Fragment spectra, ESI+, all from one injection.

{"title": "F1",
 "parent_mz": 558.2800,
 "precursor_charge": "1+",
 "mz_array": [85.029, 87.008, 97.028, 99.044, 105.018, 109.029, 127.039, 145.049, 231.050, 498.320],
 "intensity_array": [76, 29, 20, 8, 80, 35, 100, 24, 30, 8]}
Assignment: Low-mass fragments fit 127.039 C6H7O3+, 109.029 C6H5O2+, 105.018 C3H5O4+, 99.044 C5H7O2+, 97.028 C5H5O2+, 87.008 C3H3O3+, 85.029 C4H5O2+. Observed at 3.2 min.

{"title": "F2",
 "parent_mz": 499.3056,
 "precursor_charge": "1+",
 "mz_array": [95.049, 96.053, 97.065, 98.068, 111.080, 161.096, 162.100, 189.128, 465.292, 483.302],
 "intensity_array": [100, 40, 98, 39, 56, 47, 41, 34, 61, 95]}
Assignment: Likely formula C30H42O6 ([M+H]+, ion C30H43O6+). Observed at 3.7 min.
Candidates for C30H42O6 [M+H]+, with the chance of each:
- C=C(C)C=CC(=O)C(C)(O)C1C(O)CC2(C)C3CC=C4C(CC(O)C(=O)C4(C)C)C3(C)C(=O)CC12C 14%
- none of these 86%
Assigned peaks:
- 95.049 C6H7O+
- 97.065 C6H9O+
- 111.080 C7H11O+
- 161.096 C11H13O+
- 189.128 C13H17O+

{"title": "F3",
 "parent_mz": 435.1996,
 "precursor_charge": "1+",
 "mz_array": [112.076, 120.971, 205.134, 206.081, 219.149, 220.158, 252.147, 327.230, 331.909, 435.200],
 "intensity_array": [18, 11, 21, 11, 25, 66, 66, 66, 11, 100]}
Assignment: Low-mass fragments fit 112.076 C6H10NO+. Observed at 5.0 min.

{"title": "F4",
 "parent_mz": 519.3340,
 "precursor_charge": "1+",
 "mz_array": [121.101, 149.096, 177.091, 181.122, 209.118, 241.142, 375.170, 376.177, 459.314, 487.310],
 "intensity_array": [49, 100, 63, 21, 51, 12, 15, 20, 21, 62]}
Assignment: Low-mass fragments fit 149.096 C10H13O+, 121.101 C9H13+. Observed at 5.6 min.

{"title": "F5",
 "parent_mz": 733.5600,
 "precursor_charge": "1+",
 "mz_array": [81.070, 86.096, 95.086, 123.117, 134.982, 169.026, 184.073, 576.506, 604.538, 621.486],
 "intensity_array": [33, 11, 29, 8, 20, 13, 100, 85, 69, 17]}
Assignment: Low-mass fragments fit 123.117 C9H15+, 95.086 C7H11+, 86.096 C5H12N+, 81.070 C6H9+. Observed at 5.7 min.

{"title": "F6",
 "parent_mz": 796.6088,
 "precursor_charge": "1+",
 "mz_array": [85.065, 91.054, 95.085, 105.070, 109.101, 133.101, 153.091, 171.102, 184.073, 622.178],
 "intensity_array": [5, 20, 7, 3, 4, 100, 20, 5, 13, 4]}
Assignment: Low-mass fragments fit 133.101 C10H13+, 95.085 C7H11+, 91.054 C7H7+, 85.065 C5H9O+. Possible markers: 91.054 (benzyl or tropylium). Observed at 6.1 min.

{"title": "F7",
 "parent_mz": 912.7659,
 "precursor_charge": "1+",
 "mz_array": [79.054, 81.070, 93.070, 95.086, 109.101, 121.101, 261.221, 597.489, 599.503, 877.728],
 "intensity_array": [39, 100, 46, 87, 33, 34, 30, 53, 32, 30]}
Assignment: Tentative composition C57H102NO7+. Observed at 6.2 min.
Assigned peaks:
- 79.054 C6H7+
- 81.070 C6H9+
- 93.070 C7H9+
- 95.086 C7H11+
- 109.101 C8H13+
- 121.101 C9H13+
- 261.221 C18H29O+
- 597.489 C39H65O4+
- 599.503 C39H67O4+
- 877.728 C57H97O6+ (H2O + NH3 lost)

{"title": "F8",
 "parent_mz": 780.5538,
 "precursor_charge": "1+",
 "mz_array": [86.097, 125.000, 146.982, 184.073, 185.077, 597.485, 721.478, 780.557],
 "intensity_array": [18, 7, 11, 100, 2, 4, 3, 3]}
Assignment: Probably PC 36:5, C44H78NO8P, as [M+H]+. Observed at 7.7 min.
Assigned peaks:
- 86.097 C5H12N+
- 125.000 C2H6O4P+
- 184.073 C5H15NO4P+
- 597.485 C32H70O7P+
- 780.557 C44H79NO8P+ precursor

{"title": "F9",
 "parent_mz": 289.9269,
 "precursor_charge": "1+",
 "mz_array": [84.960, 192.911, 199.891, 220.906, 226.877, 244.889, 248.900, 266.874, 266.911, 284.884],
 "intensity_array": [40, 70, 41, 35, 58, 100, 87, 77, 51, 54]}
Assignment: Likely inorganic or metal-containing ion. Observed at 7.8 min.

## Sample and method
Species: Cucumis melo
Mass spectrometer: Q Exactive
Study design: Melon roots were inoculated with Pseudomonas and Bacillus strains, including Bacillus velezensis FZB42 and mutants lacking lipopeptide or biofilm genes. Roots were sampled after 5 days in three root sections (start, middle, end) and compared with uninoculated controls.
Treatment: Pseudomonas 1606 plus Bacillus FZB42
Material: root, middle section
Time: 5 days
Data set: bacterized roots
Tags: Bacterized melon roots
